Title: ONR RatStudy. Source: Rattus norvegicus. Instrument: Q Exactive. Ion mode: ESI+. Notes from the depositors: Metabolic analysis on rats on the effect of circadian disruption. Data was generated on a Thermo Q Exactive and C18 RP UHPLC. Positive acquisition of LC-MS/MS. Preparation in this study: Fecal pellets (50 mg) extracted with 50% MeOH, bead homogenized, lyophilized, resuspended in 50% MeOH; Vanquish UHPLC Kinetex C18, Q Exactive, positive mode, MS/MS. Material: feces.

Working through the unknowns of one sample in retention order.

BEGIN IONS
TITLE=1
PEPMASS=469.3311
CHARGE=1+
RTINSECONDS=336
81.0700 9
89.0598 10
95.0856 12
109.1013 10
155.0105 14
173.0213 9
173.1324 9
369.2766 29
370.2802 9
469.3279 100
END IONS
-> Ion formula probably C30H45O4+. This ion alone may not settle the call. Confidence 0.84.
Annotated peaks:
  m/z 469.3279 precursor
  m/z 369.2766 C25H37O2+ loss of C5H8O2
  m/z 173.1324 C13H17+
  m/z 109.1013 C8H13+
  m/z 95.0856 C7H11+
  m/z 81.0700 C6H9+

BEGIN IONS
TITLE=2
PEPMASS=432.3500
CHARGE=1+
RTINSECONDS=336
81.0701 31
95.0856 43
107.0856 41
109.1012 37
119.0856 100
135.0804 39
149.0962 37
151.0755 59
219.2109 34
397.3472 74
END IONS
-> By mass alone: 119.0856 C9H11+, 109.1012 C8H13+, 107.0856 C8H11+, 95.0856 C7H11+, 81.0701 C6H9+.

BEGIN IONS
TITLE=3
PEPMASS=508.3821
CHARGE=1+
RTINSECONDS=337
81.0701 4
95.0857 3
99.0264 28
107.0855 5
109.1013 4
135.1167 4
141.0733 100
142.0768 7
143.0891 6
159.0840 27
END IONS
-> Ranked ion formulas (unconfirmed): C30H54NO3S+ (score 0.31, explains 94%).

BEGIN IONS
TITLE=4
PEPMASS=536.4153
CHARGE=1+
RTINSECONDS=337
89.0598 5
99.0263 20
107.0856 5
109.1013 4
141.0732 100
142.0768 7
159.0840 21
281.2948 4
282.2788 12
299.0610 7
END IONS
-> Ion formula probably C28H58NO8+. This ion alone may not settle the call. Much of the strong signal is not assigned to this ion.

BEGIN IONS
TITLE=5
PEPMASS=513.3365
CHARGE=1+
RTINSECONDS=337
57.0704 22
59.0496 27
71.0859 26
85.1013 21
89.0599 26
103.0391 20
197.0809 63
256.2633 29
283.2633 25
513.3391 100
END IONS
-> By mass alone: 103.0391 C4H7O3+, 89.0599 C4H9O2+, 85.1013 C6H13+, 71.0859 C5H11+, 59.0496 C3H7O+, 57.0704 C4H9+. Commonly read as 89.0599 (polyethylene glycol unit), though other structures fit.

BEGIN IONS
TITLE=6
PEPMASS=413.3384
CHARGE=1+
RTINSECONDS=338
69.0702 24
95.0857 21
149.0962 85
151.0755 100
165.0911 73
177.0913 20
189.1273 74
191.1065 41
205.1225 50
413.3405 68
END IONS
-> Ranked ion formulas (unconfirmed): C23H45N2O4+ (score 0.59, explains 100%); C28H45O2+ (score 0.37, explains 97%). If right, neutral C23H44N2O4, [M+H]+. If C23H45N2O4+: fragment formulas: 205.1225 C13H17O2+, 191.1065 C12H15O2+, 189.1273 C13H17O+, 177.0913 C11H13O2+, 165.0911 C10H13O2+, 151.0755 C9H11O2+, 149.0962 C10H13O+, 95.0857 C7H11+, 69.0702 C5H9+. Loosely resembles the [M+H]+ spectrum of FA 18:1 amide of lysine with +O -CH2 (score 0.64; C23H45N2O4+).

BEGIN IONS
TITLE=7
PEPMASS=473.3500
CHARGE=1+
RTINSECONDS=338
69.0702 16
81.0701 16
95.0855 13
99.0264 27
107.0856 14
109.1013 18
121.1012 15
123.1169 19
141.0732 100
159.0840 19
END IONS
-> By mass alone: 123.1169 C9H15+, 109.1013 C8H13+, 107.0856 C8H11+, 95.0855 C7H11+, 81.0701 C6H9+, 69.0702 C5H9+.

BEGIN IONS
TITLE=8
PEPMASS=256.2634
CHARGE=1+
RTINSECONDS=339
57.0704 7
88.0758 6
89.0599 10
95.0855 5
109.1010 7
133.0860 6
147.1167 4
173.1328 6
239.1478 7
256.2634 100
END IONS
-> The ion is C16H34NO+. Confidence 0.95.
Chance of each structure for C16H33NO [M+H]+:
  Palmitamide, CCCCCCCCCCCCCCCC(N)=O: 26%
  none of these: 74%
Annotated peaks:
  m/z 256.2634 precursor
  m/z 109.1010 C8H13+ loss of C8H21NO
  m/z 95.0855 C7H11+ loss of C9H23NO
  m/z 88.0758 C4H10NO+ loss of C12H24
  m/z 57.0704 C4H9+ loss of C12H25NO

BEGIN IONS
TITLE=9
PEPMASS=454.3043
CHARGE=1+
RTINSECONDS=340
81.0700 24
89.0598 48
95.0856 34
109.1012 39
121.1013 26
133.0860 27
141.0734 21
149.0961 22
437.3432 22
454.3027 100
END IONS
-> By mass alone: 109.1012 C8H13+, 95.0856 C7H11+, 89.0598 C4H9O2+, 81.0700 C6H9+. Commonly read as 89.0598 (polyethylene glycol unit), though other structures fit.

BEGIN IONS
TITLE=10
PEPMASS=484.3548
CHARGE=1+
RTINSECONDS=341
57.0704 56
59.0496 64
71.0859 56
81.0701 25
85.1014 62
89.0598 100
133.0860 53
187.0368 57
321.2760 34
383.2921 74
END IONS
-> By mass alone: 89.0598 C4H9O2+, 85.1014 C6H13+, 81.0701 C6H9+, 71.0859 C5H11+, 59.0496 C3H7O+, 57.0704 C4H9+. Commonly read as 89.0598 (polyethylene glycol unit), though other structures fit.

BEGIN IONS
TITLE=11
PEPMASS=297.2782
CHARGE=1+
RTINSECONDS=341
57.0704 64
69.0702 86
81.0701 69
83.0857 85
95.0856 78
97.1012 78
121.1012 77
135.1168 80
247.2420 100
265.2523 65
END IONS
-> Tentatively the lipid FA 18:1 methyl ester (C19H36O2, [M+H]+). Confidence 0.65.
Annotated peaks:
  m/z 265.2523 C18H33O+ loss of CH4O
  m/z 247.2420 C18H31+ loss of CH6O2
  m/z 135.1168 C10H15+ loss of C9H22O2
  m/z 97.1012 C7H13+
  m/z 95.0856 C7H11+
  m/z 83.0857 C6H11+
  m/z 81.0701 C6H9+
  m/z 69.0702 C5H9+
  m/z 57.0704 C4H9+

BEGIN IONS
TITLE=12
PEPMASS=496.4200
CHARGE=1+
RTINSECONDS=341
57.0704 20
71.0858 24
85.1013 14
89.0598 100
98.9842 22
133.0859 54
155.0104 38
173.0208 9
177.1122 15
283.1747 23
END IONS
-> [M+NH4]+ of C26H54O7; a weak lead is 3,6,9,12,15,18-Hexaoxadotriacontan-1-ol, CCCCCCCCCCCCCCOCCOCCOCCOCCOCCOCCO or something close to it. Class: Organooxygen compounds. Confidence 0.54.
Chance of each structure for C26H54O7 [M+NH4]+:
  3,6,9,12,15,18-Hexaoxadotriacontan-1-ol, CCCCCCCCCCCCCCOCCOCCOCCOCCOCCOCCO: 54%
  CCCCCCCCCCCCCCC(O)COCCOCCOCCOCCOCCO: 4%
  none of these: 42%
Annotated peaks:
  m/z 283.1747 C12H27O7+
  m/z 85.1013 C6H13+
  m/z 71.0858 C5H11+
  m/z 57.0704 C4H9+

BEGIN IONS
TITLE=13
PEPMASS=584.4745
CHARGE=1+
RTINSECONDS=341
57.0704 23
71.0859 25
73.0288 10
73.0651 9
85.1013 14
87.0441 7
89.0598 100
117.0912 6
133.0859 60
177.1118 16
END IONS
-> [M+NH4]+ of C30H62O9; a weak lead is CCCCCCCCCCCCCCOCCOCCOCCOCCOCCOCCOCCOCCO or something close to it. Class: Organooxygen compounds. Confidence 0.59.
Chance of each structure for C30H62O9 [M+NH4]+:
  CCCCCCCCCCCCCCOCCOCCOCCOCCOCCOCCOCCOCCO: 59%
  none of these: 41%
Annotated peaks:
  m/z 177.1118 C8H17O4+
  m/z 133.0859 C6H13O3+
  m/z 117.0912 C6H13O2+
  m/z 89.0598 C4H9O2+
  m/z 87.0441 C4H7O2+
  m/z 85.1013 C6H13+
  m/z 73.0651 C4H9O+
  m/z 73.0288 C3H5O2+
  m/z 71.0859 C5H11+
  m/z 57.0704 C4H9+

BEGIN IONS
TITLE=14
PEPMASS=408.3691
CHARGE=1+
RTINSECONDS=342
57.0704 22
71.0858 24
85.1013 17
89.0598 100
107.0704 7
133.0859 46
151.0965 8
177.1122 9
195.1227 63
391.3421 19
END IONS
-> [M+NH4]+ of C22H46O5; a weak lead is 2-[2-[2-(2-tetradecoxyethoxy)ethoxy]ethoxy]ethanol, CCCCCCCCCCCCCCOCCOCCOCCOCCO or something close to it. Class: Organooxygen compounds. Confidence 0.62.
Chance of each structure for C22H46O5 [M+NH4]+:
  2-[2-[2-(2-tetradecoxyethoxy)ethoxy]ethoxy]ethanol, CCCCCCCCCCCCCCOCCOCCOCCOCCO: 62%
  none of these: 38%
Annotated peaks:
  m/z 391.3421 C22H47O5+ loss of NH3
  m/z 195.1227 C8H19O5+
  m/z 151.0965 C6H15O4+
  m/z 107.0704 C4H11O3+
  m/z 85.1013 C6H13+
  m/z 71.0858 C5H11+
  m/z 57.0704 C4H9+

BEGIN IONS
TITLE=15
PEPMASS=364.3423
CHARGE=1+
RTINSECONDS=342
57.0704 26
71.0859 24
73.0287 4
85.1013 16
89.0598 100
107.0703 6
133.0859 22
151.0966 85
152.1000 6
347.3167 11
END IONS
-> [M+NH4]+ of C20H42O4; a weak lead is 2-[2-(2-tetradecoxyethoxy)ethoxy]ethanol, CCCCCCCCCCCCCCOCCOCCOCCO or something close to it. Class: Organooxygen compounds. Confidence 0.59.
Chance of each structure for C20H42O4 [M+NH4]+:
  2-[2-(2-tetradecoxyethoxy)ethoxy]ethanol, CCCCCCCCCCCCCCOCCOCCOCCO: 59%
  none of these: 41%
Annotated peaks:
  m/z 347.3167 C20H43O4+ loss of NH3
  m/z 151.0966 C6H15O4+
  m/z 107.0703 C4H11O3+
  m/z 85.1013 C6H13+
  m/z 73.0287 C3H5O2+
  m/z 71.0859 C5H11+
  m/z 57.0704 C4H9+

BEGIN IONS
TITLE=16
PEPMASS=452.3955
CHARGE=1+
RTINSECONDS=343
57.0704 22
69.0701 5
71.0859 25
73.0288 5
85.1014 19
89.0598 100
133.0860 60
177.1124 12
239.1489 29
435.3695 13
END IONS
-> [M+NH4]+ of C24H50O6; a weak lead is CCCCCCCCCCCCCCOCCOCCOCCOCCOCCO or something close to it. Class: Organooxygen compounds. Confidence 0.55.
Chance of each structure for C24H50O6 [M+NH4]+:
  CCCCCCCCCCCCCCOCCOCCOCCOCCOCCO: 55%
  none of these: 45%
Annotated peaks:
  m/z 435.3695 C24H51O6+ loss of NH3
  m/z 239.1489 C10H23O6+
  m/z 85.1014 C6H13+
  m/z 73.0288 C3H5O2+
  m/z 71.0859 C5H11+
  m/z 69.0701 C5H9+
  m/z 57.0704 C4H9+

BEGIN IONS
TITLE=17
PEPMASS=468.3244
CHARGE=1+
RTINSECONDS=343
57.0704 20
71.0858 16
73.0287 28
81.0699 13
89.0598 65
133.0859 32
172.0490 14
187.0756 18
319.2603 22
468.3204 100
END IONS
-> By mass alone: 89.0598 C4H9O2+, 81.0699 C6H9+, 73.0287 C3H5O2+, 71.0858 C5H11+, 57.0704 C4H9+. Commonly read as 89.0598 (polyethylene glycol unit), though other structures fit.

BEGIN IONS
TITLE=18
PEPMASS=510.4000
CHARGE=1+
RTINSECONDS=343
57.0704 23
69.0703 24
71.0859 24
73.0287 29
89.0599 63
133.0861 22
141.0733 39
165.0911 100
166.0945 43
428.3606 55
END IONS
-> Likely formula C26H52O8 ([M+NH4]+, ion C26H56NO8+). A better scan would help confirm this. Confidence 0.87.
Annotated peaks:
  m/z 165.0911 C10H13O2+
  m/z 133.0861 C6H13O3+
  m/z 89.0599 C4H9O2+
  m/z 73.0287 C3H5O2+
  m/z 71.0859 C5H11+
  m/z 69.0703 C5H9+
  m/z 57.0704 C4H9+

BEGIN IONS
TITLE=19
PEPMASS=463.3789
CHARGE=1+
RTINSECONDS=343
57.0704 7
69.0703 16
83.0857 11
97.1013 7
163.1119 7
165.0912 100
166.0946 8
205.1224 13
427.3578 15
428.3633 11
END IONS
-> [M+H]+ of C29H50O4; a weak lead is Cc1c(C)c2c(c(C)c1O)CCC(C)(CCCC(C)CCCC(C)(O)CCCC(C)(C)O)O2 or something close to it. Class: Prenol lipids. Confidence 0.51.
Chance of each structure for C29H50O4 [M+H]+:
  Cc1c(C)c2c(c(C)c1O)CCC(C)(CCCC(C)CCCC(C)(O)CCCC(C)(C)O)O2: 15%
  Cc1c(C)c2c(c(C)c1O)CCC(C)(CCCC(C)CC(O)CC(C)CCCC(C)(C)O)O2: 5%
  none of these: 80%
Annotated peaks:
  m/z 428.3633 C29H48O2+•
  m/z 427.3578 C29H47O2+ loss of 2 H2O
  m/z 205.1224 C13H17O2+
  m/z 165.0912 C10H13O2+
  m/z 163.1119 C11H15O+
  m/z 97.1013 C7H13+
  m/z 83.0857 C6H11+
  m/z 69.0703 C5H9+
  m/z 57.0704 C4H9+

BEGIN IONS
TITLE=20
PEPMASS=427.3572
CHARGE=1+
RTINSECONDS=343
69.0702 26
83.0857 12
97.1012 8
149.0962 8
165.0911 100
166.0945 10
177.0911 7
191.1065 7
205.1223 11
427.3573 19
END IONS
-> Likely formula C29H46O2 ([M+H]+, ion C29H47O2+). Class: Prenol lipids. Confidence 0.84.
Chance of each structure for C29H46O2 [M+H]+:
  CC(C)=CCCC(C)=CCCC(C)CCCC1(C)CCc2c(C)c(O)c(C)c(C)c2O1: 49%
  none of these: 51%
Annotated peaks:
  m/z 427.3573 precursor
  m/z 205.1223 C13H17O2+
  m/z 191.1065 C12H15O2+
  m/z 177.0911 C11H13O2+
  m/z 165.0911 C10H13O2+
  m/z 149.0962 C10H13O+
  m/z 97.1012 C7H13+
  m/z 83.0857 C6H11+
  m/z 69.0702 C5H9+

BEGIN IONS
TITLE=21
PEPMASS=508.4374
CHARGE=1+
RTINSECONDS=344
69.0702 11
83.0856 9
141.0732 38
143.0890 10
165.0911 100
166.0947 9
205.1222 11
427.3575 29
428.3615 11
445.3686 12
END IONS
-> Ion formula probably C31H58NO4+. A better scan would help confirm this. Confidence 0.83.
Annotated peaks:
  m/z 445.3686 C29H49O3+ loss of C2H9NO
  m/z 427.3575 C29H47O2+ loss of C2H11NO2
  m/z 205.1222 C13H17O2+
  m/z 165.0911 C10H13O2+
  m/z 83.0856 C6H11+
  m/z 69.0702 C5H9+

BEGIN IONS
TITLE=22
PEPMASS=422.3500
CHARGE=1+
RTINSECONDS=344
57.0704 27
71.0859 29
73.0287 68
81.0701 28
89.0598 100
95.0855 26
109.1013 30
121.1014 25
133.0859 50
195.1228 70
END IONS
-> Likely formula C22H44O6 ([M+NH4]+, ion C22H48NO6+). A better scan would help confirm this. Confidence 0.73.
Annotated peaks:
  m/z 195.1228 C8H19O5+
  m/z 109.1013 C8H13+
  m/z 95.0855 C7H11+
  m/z 81.0701 C6H9+
  m/z 73.0287 C3H5O2+
  m/z 71.0859 C5H11+
  m/z 57.0704 C4H9+

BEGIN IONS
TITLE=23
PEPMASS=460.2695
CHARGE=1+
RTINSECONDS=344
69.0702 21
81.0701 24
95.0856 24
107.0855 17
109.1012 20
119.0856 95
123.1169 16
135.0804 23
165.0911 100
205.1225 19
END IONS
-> Ion formula probably C26H38NO6+. This spectrum alone may not be enough to confirm it. Confidence 0.57.
Annotated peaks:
  m/z 205.1225 C13H17O2+
  m/z 165.0911 C10H13O2+
  m/z 135.0804 C9H11O+
  m/z 123.1169 C9H15+
  m/z 119.0856 C9H11+
  m/z 109.1012 C8H13+
  m/z 107.0855 C8H11+
  m/z 95.0856 C7H11+
  m/z 81.0701 C6H9+
  m/z 69.0702 C5H9+

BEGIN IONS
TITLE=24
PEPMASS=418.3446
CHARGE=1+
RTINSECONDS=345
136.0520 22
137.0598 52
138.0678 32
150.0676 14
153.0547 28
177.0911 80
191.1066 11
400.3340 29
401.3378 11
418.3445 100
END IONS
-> Mass differences fit H2O to 400.3340. Ranked ion formulas (unconfirmed): C23H49NO3P+ (score 0.13, explains 92%).

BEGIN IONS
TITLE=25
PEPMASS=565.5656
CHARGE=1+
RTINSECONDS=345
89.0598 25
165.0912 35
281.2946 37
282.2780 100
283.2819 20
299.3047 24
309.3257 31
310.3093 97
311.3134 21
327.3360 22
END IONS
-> [M+H]+ of C36H72N2O2; probably N-[2-(hexadecanoylamino)ethyl]octadecanamide, CCCCCCCCCCCCCCCCCC(=O)NCCNC(=O)CCCCCCCCCCCCCCC or a near isomer. Confidence 0.71.
Chance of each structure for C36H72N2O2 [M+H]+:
  N-[2-(hexadecanoylamino)ethyl]octadecanamide, CCCCCCCCCCCCCCCCCC(=O)NCCNC(=O)CCCCCCCCCCCCCCC: 71%
  none of these: 29%
Annotated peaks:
  m/z 327.3360 C20H43N2O+
  m/z 310.3093 C20H40NO+
  m/z 309.3257 C20H41N2+
  m/z 299.3047 C18H39N2O+
  m/z 282.2780 C18H36NO+
  m/z 281.2946 C18H37N2+
  m/z 165.0912 C10H13O2+

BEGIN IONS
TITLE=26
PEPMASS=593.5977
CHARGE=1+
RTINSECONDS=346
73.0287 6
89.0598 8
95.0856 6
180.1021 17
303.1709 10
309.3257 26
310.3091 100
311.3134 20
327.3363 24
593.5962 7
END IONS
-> [M+H]+ of C38H76N2O2; probably CCCCCCCCCCCCCCCCCC(=O)NCCNC(=O)CCCCCCCCCCCCCCCCC or a near isomer. Class: Fatty Acyls. Confidence 0.72.
Chance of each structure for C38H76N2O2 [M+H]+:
  CCCCCCCCCCCCCCCCCC(=O)NCCNC(=O)CCCCCCCCCCCCCCCCC: 72%
  none of these: 28%
Annotated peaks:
  m/z 593.5962 precursor
  m/z 327.3363 C20H43N2O+
  m/z 310.3091 C20H40NO+
  m/z 309.3257 C20H41N2+
  m/z 95.0856 C7H11+
  m/z 73.0287 C3H5O2+

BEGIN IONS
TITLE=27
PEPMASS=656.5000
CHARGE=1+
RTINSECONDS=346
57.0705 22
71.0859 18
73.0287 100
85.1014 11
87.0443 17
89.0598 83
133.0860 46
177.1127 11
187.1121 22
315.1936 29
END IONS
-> By mass alone: 89.0598 C4H9O2+, 87.0443 C4H7O2+, 85.1014 C6H13+, 73.0287 C3H5O2+, 71.0859 C5H11+, 57.0705 C4H9+. Commonly read as 89.0598 (polyethylene glycol unit), though other structures fit.

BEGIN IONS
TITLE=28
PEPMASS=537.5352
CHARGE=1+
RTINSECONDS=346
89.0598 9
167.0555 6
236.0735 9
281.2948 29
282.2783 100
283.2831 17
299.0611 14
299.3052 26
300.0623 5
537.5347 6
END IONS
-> [M+H]+ of C34H68N2O2; a weak lead is N-[2-(hexadecanoylamino)ethyl]hexadecanamide, CCCCCCCCCCCCCCCC(=O)NCCNC(=O)CCCCCCCCCCCCCCC or something close to it. Class: Fatty Acyls. Confidence 0.70.
Chance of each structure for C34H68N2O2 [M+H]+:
  N-[2-(hexadecanoylamino)ethyl]hexadecanamide, CCCCCCCCCCCCCCCC(=O)NCCNC(=O)CCCCCCCCCCCCCCC: 70%
  2-hexyl-N-[2-(2-hexyldecanoylamino)ethyl]decanamide, CCCCCCCCC(CCCCCC)C(=O)NCCNC(=O)C(CCCCCC)CCCCCCCC: 4%
  none of these: 26%
Annotated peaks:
  m/z 537.5347 precursor
  m/z 299.3052 C18H39N2O+
  m/z 282.2783 C18H36NO+
  m/z 281.2948 C18H37N2+

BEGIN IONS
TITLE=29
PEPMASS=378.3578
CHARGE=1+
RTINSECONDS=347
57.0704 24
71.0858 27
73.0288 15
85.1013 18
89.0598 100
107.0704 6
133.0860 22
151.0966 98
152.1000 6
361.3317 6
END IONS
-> [M+NH4]+ of C21H44O4; probably 2-[2-(2-pentadecoxyethoxy)ethoxy]ethanol, CCCCCCCCCCCCCCCOCCOCCOCCO or a near isomer. Confidence 0.70.
Chance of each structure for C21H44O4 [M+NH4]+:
  2-[2-(2-pentadecoxyethoxy)ethoxy]ethanol, CCCCCCCCCCCCCCCOCCOCCOCCO: 70%
  none of these: 30%
Annotated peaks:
  m/z 361.3317 C21H45O4+ loss of NH3
  m/z 151.0966 C6H15O4+
  m/z 107.0704 C4H11O3+
  m/z 85.1013 C6H13+
  m/z 73.0288 C3H5O2+
  m/z 71.0858 C5H11+
  m/z 57.0704 C4H9+

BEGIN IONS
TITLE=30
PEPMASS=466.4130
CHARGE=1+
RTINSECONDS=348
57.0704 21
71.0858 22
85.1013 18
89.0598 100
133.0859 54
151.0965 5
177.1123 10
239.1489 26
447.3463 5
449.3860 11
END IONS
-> [M+NH4]+ of C25H52O6; a weak lead is CCCCCCCCCCCCCCCOCCOCCOCCOCCOCCO or something close to it. Confidence 0.57.
Chance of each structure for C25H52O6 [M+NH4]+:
  CCCCCCCCCCCCCCCOCCOCCOCCOCCOCCO: 57%
  none of these: 43%
Annotated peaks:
  m/z 449.3860 C25H53O6+ loss of NH3
  m/z 239.1489 C10H23O6+
  m/z 151.0965 C6H15O4+
  m/z 85.1013 C6H13+
  m/z 71.0858 C5H11+
  m/z 57.0704 C4H9+

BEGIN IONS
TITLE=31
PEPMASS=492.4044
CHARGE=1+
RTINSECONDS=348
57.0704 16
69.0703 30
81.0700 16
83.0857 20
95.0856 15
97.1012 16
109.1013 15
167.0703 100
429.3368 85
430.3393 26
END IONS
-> Likely formula C30H50O4 ([M+NH4]+, ion C30H54NO4+). Confidence 0.74.
Annotated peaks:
  m/z 429.3368 C28H45O3+ loss of C2H9NO
  m/z 167.0703 C9H11O3+
  m/z 109.1013 C8H13+
  m/z 97.1012 C7H13+
  m/z 95.0856 C7H11+
  m/z 83.0857 C6H11+
  m/z 81.0700 C6H9+
  m/z 69.0703 C5H9+
  m/z 57.0704 C4H9+

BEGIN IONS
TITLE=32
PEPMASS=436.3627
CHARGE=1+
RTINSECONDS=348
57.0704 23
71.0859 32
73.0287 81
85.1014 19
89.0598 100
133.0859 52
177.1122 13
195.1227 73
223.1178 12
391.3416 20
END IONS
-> Likely formula C23H46O6 ([M+NH4]+, ion C23H50NO6+). Class: Carboxylic acids and derivatives. Confidence 0.89.
Chance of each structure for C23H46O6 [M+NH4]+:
  CCCCCCCCCCCCCCOCCOCCOCCOCCOC=O (in silico): 21%
  none of these: 79%
Annotated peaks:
  m/z 391.3416 C22H47O5+ loss of CH3NO
  m/z 223.1178 C9H19O6+
  m/z 195.1227 C8H19O5+
  m/z 85.1014 C6H13+
  m/z 73.0287 C3H5O2+
  m/z 71.0859 C5H11+
  m/z 57.0704 C4H9+

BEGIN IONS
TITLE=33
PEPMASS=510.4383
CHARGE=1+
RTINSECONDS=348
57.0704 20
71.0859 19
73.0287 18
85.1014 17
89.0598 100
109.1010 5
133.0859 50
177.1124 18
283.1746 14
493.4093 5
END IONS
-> [M+NH4]+ of C27H56O7; a weak lead is CCCCCCCCCCCCCCCOCCOCCOCCOCCOCCOCCO or something close to it. Class: Organooxygen compounds. Confidence 0.63.
Chance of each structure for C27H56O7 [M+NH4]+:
  CCCCCCCCCCCCCCCOCCOCCOCCOCCOCCOCCO: 63%
  none of these: 37%
Annotated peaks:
  m/z 493.4093 C27H57O7+ loss of NH3
  m/z 283.1746 C12H27O7+
  m/z 109.1010 C8H13+
  m/z 85.1014 C6H13+
  m/z 73.0287 C3H5O2+
  m/z 71.0859 C5H11+
  m/z 57.0704 C4H9+

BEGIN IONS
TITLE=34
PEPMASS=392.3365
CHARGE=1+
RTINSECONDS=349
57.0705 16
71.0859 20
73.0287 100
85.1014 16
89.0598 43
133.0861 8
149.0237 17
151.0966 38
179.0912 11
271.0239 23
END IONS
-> Likely formula C21H42O5 ([M+NH4]+, ion C21H46NO5+). Confidence 0.72.
Chance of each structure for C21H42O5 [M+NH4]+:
  CCCCCCCCCCCCCCOCCOCCOCCOC=O (in silico): 17%
  none of these: 83%
Annotated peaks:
  m/z 179.0912 C7H15O5+
  m/z 151.0966 C6H15O4+
  m/z 85.1014 C6H13+
  m/z 73.0287 C3H5O2+
  m/z 71.0859 C5H11+
  m/z 57.0705 C4H9+
